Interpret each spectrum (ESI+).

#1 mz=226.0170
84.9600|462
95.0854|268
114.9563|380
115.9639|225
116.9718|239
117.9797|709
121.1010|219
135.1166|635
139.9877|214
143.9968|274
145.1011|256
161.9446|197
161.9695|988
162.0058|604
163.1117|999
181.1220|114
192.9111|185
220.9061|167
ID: Formula: undetermined. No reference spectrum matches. It comes off at 8.0 min.

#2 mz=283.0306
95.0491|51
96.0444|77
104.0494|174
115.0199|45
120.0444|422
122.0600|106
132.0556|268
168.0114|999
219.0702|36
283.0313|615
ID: Best ion formula, uncertain: C10H11N4O2S2+. (p = 0.83). It comes off at 9.1 min.
Annotated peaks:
  283.0313 C10H11N4O2S2+ precursor
  168.0114 C7H6NO2S+
  132.0556 C7H6N3+
  122.0600 C7H8NO+
  120.0444 C7H6NO+
  104.0494 C7H6N+
  96.0444 C5H6NO+
  95.0491 C6H7O+
Ranked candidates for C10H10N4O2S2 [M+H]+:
  Cc1nnc(NS(=O)c2ccc(NC=O)cc2)s1 (0.15)
  other (0.85)

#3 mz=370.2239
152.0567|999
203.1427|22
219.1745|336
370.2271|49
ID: Formula: undetermined. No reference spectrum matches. It comes off at 8.9 min.

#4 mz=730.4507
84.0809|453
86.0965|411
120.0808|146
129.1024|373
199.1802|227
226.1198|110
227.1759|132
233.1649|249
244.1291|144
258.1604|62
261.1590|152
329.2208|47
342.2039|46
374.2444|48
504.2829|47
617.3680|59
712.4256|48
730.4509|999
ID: Small ions: 120.0808 C8H10N+, 86.0965 C5H12N+, 84.0809 C5H10N+. Often a marker: 120.0808 (phenylalanine immonium), 86.0965 (leucine or isoleucine immonium), 84.0809 (lysine or pipecolate immonium); isomers are possible. Formula: undetermined. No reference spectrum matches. It comes off at 8.0 min.

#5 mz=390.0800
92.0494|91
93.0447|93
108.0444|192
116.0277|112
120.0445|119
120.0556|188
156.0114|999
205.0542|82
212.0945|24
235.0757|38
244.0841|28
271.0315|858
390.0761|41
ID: Small ions: 93.0447 C5H5N2+, 92.0494 C6H6N+. Candidate ion formulas, none certain: C16H16ClF3N3O3+ 0.11. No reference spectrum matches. It comes off at 8.9 min.

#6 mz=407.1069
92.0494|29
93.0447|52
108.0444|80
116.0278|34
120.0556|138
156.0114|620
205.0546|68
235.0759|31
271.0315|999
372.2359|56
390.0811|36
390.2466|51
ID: Small ions: 93.0447 C5H5N2+. Candidate ion formulas, none certain: C17H14F3N6O3+ 0.19. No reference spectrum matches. It comes off at 8.9 min.

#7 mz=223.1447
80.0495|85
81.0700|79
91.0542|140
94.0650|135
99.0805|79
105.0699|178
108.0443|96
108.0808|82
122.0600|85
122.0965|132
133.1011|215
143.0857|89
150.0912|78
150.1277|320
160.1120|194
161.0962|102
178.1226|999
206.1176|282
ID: Mass differences fit NH3 to 206.1176, CH3NO to 178.1226. Candidate ion formulas, none certain: C12H19N2O2+ 0.90. Under C12H19N2O2+: peaks explained: 206.1176 C12H16NO2+, 178.1226 C11H16NO+, 161.0962 C11H13O+, 160.1120 C11H14N+, 150.1277 C10H16N+, 150.0912 C9H12NO+, 143.0857 C11H11+, 133.1011 C10H13+, 122.0965 C8H12N+, 122.0600 C7H8NO+, 108.0808 C7H10N+, 108.0443 C6H6NO+, 105.0699 C8H9+, 99.0805 C6H11O+, 94.0650 C6H8N+, 91.0542 C7H7+, 81.0700 C6H9+, 80.0495 C5H6N+. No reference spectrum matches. It comes off at 8.4 min.

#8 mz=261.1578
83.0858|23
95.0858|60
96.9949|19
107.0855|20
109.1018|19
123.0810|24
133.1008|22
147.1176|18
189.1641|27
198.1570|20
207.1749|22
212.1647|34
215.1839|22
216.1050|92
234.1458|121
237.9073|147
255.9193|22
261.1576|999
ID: Small ions: 147.1176 C11H15+, 133.1008 C10H13+, 123.0810 C8H11O+, 109.1018 C8H13+, 107.0855 C8H11+, 95.0858 C7H11+, 83.0858 C6H11+. Formula: undetermined. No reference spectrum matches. It comes off at 8.7 min.

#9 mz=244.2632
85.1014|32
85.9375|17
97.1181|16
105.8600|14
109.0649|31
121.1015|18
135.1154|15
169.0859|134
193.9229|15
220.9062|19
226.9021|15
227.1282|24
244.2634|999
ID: Best ion formula, uncertain: C15H34NO+. It comes off at 8.7 min.

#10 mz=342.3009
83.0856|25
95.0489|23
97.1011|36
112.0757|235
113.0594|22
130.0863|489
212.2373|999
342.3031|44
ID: Candidate ion formulas, none certain: C20H40NO3+ 0.86. If right, neutral C20H39NO3, [M+H]+. Under C20H40NO3+: assigned ions: 212.2373 C14H30N+, 130.0863 C6H12NO2+, 112.0757 C6H10NO+. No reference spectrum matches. It comes off at 9.0 min.

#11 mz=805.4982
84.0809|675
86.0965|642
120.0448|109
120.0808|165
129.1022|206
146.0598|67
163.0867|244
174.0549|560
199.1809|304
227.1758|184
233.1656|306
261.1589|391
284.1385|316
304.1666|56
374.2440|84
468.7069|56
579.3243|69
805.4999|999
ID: Small ions: 120.0808 C8H10N+, 86.0965 C5H12N+, 84.0809 C5H10N+. Often a marker: 120.0808 (phenylalanine immonium), 86.0965 (leucine or isoleucine immonium), 84.0809 (lysine or pipecolate immonium); isomers are possible. Formula: undetermined. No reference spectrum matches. It comes off at 8.6 min.

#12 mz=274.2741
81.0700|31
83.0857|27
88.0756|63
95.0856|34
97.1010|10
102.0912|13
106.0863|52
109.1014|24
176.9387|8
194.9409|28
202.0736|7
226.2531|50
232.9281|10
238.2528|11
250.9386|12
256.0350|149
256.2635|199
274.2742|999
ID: Ion formula C16H36NO2+; adduct and structure open. (p = 0.96). It comes off at 8.7 min.
Annotated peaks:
  274.2742 C16H36NO2+ precursor
  256.2635 C16H34NO+ (H2O lost)
  238.2528 C16H32N+ (2 H2O lost)
  226.2531 C15H32N+ (CH4O2 lost)
  109.1014 C8H13+
  106.0863 C4H12NO2+
  102.0912 C5H12NO+
  97.1010 C7H13+
  95.0856 C7H11+
  88.0756 C4H10NO+
  83.0857 C6H11+
  81.0700 C6H9+
Ranked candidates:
  Palmitic acid, CCCCCCCCCCCCCCCC(=O)O as [M+NH4]+ (0.30)
  Lauryldiethanolamine, CCCCCCCCCCCCN(CCO)CCO as [M+H]+ (0.07)
  other (0.63)

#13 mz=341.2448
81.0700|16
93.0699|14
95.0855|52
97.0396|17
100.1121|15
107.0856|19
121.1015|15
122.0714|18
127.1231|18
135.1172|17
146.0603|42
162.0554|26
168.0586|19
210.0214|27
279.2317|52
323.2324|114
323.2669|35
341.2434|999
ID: C18H33N2O4+; most likely C18H32N2O4 as [M+H]+. No structure assigned. A better scan would help confirm this. (p = 0.75). It comes off at 8.0 min.
Annotated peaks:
  341.2434 C18H33N2O4+ precursor
  323.2324 C18H31N2O3+ (H2O lost)
  162.0554 C9H8NO2+
  146.0603 C9H8NO+
  135.1172 C10H15+
  127.1231 C7H15N2+
  121.1015 C9H13+
  107.0856 C8H11+
  100.1121 C6H14N+
  97.0396 C4H5N2O+
  95.0855 C7H11+
  93.0699 C7H9+
  81.0700 C6H9+

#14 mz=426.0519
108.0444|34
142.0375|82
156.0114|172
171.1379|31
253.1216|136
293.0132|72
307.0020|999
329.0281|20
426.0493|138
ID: Candidate ion formulas, none certain: C17H17ClN3O6S+ 0.11. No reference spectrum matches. It comes off at 8.8 min.

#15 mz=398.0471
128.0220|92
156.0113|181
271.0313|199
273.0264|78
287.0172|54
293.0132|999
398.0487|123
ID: Formula: undetermined. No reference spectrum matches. It comes off at 8.3 min.

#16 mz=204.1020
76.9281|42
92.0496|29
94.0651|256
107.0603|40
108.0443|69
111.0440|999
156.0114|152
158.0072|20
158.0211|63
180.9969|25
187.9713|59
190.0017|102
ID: C12H14NO2+; most likely C12H13NO2 as [M+H]+. No structure assigned. (p = 0.80). It comes off at 8.1 min.
Annotated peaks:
  111.0440 C6H7O2+ (C6H7N lost)
  108.0443 C6H6NO+ (C6H8O lost)
  94.0651 C6H8N+
Ranked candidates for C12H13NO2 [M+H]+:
  [5-(anilinomethyl)furan-2-yl]methanol, OCc1ccc(CNc2ccccc2)o1 (0.22)
  other (0.78)

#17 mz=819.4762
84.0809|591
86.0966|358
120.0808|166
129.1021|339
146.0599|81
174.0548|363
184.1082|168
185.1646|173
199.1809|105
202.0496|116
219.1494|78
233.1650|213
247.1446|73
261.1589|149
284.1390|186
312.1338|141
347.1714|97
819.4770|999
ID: Small ions: 120.0808 C8H10N+, 86.0966 C5H12N+, 84.0809 C5H10N+. Often a marker: 120.0808 (phenylalanine immonium), 84.0809 (lysine or pipecolate immonium); isomers are possible. Formula: undetermined. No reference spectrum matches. It comes off at 8.3 min.

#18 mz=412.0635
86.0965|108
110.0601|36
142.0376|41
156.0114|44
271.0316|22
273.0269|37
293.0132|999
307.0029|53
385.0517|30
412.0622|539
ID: Small ions: 86.0965 C5H12N+. Candidate ion formulas, none certain: C16H18N3O6S2+ 0.26; C18H20Cl2N3O2S+ 0.15. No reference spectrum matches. It comes off at 8.3 min.

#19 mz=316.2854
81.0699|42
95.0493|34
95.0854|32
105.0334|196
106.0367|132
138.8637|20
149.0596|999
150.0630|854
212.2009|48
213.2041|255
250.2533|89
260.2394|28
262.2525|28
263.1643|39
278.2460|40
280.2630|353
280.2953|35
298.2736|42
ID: Best ion formula, uncertain: C18H38NO3+. This spectrum alone may not be enough to confirm it. It comes off at 8.6 min.

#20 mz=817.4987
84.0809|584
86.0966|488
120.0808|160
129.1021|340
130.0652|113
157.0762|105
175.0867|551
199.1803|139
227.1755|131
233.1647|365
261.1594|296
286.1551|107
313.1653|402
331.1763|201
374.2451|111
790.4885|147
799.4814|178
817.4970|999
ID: Mass differences fit HCN to 790.4885. Small ions: 157.0762 C10H9N2+, 130.0652 C9H8N+, 120.0808 C8H10N+, 86.0966 C5H12N+, 84.0809 C5H10N+. Often a marker: 130.0652 (indole methylene), 120.0808 (phenylalanine immonium), 86.0966 (leucine or isoleucine immonium); isomers are possible. Formula: undetermined. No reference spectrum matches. It comes off at 8.5 min.

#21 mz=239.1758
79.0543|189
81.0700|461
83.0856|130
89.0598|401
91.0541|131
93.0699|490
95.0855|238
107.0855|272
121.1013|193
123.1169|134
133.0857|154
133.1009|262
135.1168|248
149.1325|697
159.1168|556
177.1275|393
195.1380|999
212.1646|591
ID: Mass differences fit HCN to 212.1646. Small ions: 159.1168 C12H15+, 149.1325 C11H17+, 135.1168 C10H15+, 133.1009 C10H13+, 123.1169 C9H15+, 121.1013 C9H13+, 107.0855 C8H11+, 95.0855 C7H11+, 93.0699 C7H9+, 91.0541 C7H7+, 89.0598 C4H9O2+, 83.0856 C6H11+, 81.0700 C6H9+, 79.0543 C6H7+. Often a marker: 89.0598 (polyethylene glycol unit); isomers are possible. Formula: undetermined. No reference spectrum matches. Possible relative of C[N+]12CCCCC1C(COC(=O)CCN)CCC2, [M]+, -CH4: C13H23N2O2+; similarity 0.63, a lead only. It comes off at 8.7 min.

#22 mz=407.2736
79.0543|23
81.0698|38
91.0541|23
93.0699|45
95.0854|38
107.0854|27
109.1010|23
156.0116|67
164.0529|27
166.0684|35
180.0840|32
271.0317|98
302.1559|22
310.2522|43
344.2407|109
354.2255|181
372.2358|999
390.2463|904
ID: Best ion formula, uncertain: C23H39N2O2S+. (p = 0.80). It comes off at 8.9 min.
Annotated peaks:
  390.2463 C23H36NO2S+ (NH3 lost)
  372.2358 C23H34NOS+ (H2O + NH3 lost)
  354.2255 C23H32NS+ (2 H2O + NH3 lost)
  344.2407 C22H34NS+ (CH5NO2 lost)
  310.2522 C22H32N+ (CH7NO2S lost)
  156.0116 C6H6NO2S+
  93.0699 C7H9+

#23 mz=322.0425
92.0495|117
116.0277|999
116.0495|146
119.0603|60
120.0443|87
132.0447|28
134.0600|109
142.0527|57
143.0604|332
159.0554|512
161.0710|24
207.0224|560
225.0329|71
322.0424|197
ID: [M+H]+ of C12H11N5O2S2; best candidate, uncertain: Cc1nnc(NS(=O)(=O)c2ccc(N)c3cccnc23)s1. Class: Pyridines and derivatives. (p = 0.67). It comes off at 8.5 min.
Annotated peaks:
  322.0424 C12H12N5O2S2+ precursor
  207.0224 C9H7N2O2S+
  159.0554 C9H7N2O+
  143.0604 C9H7N2+
  134.0600 C8H8NO+
  120.0443 C7H6NO+
  119.0603 C7H7N2+
  116.0495 C8H6N+
  116.0277 C3H6N3S+
  92.0495 C6H6N+
Ranked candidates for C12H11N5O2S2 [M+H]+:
  Cc1nnc(NS(=O)(=O)c2ccc(N)c3cccnc23)s1 (0.67)
  other (0.33)

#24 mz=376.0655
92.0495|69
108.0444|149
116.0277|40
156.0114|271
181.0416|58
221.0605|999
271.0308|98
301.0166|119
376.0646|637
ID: Small ions: 92.0495 C6H6N+. Candidate ion formulas, none certain: C18H13ClF2N3O2+ 0.09. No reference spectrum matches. It comes off at 8.3 min.

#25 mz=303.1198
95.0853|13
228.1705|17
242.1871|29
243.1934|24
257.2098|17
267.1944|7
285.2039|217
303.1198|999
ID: Best ion formula, uncertain: C15H20NaO5+. A better scan would help confirm this. It comes off at 8.4 min.
